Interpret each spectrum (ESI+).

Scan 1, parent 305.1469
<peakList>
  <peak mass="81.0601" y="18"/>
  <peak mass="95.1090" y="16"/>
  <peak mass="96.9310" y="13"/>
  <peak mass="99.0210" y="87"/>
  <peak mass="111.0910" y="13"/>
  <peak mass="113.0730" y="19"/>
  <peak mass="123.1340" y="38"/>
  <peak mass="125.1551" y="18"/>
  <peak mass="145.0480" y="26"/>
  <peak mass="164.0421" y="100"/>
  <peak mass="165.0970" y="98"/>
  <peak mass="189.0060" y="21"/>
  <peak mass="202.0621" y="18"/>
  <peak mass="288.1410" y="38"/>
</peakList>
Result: Ion formula C14H22N2NaO4+; adduct and structure open. A better scan would help confirm this. Much of the strong signal is not assigned to this ion. Elutes at 584 s.

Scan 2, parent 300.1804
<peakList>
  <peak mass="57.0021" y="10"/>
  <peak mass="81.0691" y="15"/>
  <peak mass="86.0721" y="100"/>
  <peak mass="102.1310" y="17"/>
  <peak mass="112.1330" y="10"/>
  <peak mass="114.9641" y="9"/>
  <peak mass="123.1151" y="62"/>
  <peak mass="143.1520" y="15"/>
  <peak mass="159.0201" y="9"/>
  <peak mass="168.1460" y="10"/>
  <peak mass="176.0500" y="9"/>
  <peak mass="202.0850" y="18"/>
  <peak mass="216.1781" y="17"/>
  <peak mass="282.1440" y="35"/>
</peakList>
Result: Tentative composition C15H26NO5+. Elutes at 582 s.

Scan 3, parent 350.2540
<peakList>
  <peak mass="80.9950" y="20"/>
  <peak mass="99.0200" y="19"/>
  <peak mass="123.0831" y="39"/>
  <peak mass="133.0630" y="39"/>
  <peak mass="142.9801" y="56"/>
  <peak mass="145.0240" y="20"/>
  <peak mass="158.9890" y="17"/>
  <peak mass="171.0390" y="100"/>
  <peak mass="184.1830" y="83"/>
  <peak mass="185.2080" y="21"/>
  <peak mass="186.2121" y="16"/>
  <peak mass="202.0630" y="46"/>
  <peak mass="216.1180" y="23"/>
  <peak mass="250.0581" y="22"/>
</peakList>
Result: No formula scored well. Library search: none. Elutes at 583 s.

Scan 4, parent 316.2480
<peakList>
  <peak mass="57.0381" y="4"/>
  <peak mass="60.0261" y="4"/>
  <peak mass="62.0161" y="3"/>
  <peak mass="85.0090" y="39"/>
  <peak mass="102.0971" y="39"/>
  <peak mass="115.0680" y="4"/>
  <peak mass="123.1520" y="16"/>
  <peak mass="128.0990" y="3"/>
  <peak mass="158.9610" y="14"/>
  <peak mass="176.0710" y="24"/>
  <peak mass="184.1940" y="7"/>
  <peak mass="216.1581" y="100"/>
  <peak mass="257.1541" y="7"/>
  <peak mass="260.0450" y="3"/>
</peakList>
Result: Tentative composition C17H34NO4+. Elutes at 582 s.

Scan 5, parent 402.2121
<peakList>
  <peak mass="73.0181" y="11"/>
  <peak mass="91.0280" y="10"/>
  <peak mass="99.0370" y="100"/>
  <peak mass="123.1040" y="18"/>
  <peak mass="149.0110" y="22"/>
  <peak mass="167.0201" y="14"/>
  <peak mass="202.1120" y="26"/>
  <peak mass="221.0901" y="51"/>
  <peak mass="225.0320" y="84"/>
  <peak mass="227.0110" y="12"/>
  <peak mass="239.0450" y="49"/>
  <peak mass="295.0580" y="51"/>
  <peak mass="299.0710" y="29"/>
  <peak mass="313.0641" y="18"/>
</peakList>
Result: Likely siloxane background ion. A better scan would help confirm this. Estimated probability 0.93. Elutes at 582 s.

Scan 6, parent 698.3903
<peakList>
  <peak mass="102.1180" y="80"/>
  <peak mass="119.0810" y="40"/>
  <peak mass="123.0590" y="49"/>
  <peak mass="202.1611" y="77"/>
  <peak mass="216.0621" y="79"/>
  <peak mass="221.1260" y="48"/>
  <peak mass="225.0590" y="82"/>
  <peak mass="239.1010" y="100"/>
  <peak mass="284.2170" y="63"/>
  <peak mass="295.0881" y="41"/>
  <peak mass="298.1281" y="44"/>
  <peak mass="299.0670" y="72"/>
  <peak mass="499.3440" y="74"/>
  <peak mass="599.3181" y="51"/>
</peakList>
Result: Likely siloxane background ion. A better scan would help confirm this. Estimated probability 0.93. Elutes at 584 s.

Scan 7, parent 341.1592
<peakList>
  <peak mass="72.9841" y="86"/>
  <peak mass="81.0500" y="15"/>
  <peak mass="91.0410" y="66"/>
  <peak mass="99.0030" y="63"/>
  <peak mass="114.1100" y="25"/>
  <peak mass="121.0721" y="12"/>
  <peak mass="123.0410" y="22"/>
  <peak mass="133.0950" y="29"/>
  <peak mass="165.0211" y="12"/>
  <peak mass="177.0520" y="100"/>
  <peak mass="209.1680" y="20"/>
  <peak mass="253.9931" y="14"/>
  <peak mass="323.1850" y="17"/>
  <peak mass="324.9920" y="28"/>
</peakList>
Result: No formula scored well. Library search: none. Elutes at 584 s.

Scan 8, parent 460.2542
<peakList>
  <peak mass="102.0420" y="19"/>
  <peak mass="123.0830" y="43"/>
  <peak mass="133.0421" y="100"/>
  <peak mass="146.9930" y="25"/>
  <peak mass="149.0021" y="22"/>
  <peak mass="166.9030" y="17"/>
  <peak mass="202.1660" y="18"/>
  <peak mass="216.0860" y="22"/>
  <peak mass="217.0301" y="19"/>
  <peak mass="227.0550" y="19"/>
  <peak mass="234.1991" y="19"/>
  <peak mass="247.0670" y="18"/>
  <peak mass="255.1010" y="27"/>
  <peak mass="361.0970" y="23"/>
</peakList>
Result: Tentative composition C22H38NO9+. A better scan would help confirm this. Much of the strong signal is not assigned to this ion. Elutes at 583 s.

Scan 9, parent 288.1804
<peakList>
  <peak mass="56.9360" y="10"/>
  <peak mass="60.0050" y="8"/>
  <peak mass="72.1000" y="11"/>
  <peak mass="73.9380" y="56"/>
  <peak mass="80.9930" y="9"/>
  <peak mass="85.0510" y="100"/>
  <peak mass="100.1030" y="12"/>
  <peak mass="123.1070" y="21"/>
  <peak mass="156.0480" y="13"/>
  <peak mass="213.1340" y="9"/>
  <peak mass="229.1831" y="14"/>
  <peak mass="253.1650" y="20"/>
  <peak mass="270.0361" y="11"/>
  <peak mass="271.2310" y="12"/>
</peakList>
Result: Ion formula C14H26NO5+; adduct and structure open. A better scan would help confirm this. Elutes at 582 s.

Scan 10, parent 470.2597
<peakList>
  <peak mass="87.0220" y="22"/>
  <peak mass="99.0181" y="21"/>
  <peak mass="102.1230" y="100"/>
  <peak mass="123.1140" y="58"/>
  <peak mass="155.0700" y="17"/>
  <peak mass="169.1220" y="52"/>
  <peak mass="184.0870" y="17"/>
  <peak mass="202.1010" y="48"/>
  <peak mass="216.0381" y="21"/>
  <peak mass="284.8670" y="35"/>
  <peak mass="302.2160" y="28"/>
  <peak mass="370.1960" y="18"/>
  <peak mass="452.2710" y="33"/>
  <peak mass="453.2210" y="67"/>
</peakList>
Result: No formula scored well. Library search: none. Elutes at 583 s.

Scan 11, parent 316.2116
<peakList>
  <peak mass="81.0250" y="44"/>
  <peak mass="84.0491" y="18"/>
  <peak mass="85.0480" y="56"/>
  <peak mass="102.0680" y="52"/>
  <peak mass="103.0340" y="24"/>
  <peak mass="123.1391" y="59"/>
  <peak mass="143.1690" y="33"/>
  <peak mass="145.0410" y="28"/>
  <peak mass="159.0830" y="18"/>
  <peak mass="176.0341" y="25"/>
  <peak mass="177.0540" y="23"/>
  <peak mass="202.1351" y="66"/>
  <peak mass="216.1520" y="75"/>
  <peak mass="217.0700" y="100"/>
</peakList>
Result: Ion formula C16H30NO5+; adduct and structure open. A better scan would help confirm this. Much of the strong signal is not assigned to this ion. Elutes at 582 s.

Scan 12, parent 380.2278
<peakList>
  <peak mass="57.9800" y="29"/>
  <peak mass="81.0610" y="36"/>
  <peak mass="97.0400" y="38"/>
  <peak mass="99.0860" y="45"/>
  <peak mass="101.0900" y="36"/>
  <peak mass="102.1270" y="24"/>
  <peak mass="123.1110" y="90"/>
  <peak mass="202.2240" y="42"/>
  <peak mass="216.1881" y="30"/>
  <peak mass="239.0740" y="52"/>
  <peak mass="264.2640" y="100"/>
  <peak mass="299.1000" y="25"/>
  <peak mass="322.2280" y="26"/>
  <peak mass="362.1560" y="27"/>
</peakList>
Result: No formula scored well. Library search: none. Elutes at 582 s.

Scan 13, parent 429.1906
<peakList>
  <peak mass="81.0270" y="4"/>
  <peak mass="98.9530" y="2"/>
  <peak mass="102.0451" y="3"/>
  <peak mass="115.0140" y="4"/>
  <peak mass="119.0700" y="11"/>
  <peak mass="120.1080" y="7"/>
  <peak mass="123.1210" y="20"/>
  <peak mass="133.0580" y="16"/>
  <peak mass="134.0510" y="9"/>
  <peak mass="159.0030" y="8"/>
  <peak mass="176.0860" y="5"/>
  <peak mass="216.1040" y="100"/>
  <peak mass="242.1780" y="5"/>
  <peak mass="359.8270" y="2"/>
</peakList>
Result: Tentative composition C24H29O7+. This ion alone may not settle the call. Much of the strong signal is not assigned to this ion. Elutes at 582 s.

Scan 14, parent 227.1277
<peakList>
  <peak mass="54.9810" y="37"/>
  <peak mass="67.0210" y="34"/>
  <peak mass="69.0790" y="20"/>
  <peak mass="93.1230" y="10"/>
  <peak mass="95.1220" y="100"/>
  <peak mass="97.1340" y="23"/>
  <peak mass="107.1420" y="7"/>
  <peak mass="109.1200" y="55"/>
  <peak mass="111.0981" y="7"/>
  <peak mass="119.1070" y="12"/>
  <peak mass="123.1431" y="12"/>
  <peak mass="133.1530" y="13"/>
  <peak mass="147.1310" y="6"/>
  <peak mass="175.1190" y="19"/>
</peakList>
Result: Ion formula C12H19O4+; adduct and structure open. A better scan would help confirm this. Much of the strong signal is not assigned to this ion. Elutes at 582 s.

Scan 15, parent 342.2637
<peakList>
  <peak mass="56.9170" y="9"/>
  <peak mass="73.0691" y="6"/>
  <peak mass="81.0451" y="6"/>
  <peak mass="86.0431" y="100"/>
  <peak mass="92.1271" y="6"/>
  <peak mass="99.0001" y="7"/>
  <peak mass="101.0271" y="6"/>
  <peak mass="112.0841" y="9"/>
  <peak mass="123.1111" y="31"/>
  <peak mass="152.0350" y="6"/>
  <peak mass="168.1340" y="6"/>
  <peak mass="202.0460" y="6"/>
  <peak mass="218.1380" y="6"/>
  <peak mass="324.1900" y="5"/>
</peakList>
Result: Ion formula C19H36NO4+; adduct and structure open. A better scan would help confirm this. Much of the strong signal is not assigned to this ion. Elutes at 582 s.

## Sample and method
Organism or sample type: Homo sapiens
Instrument: Orbitrap Eclipse
Material: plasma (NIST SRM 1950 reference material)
Method: MS/MS in quadrupole linear ion trap
Study: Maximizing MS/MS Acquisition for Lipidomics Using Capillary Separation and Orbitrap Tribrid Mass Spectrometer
Keywords: lipidomics, nanoLC, tribrid instrument
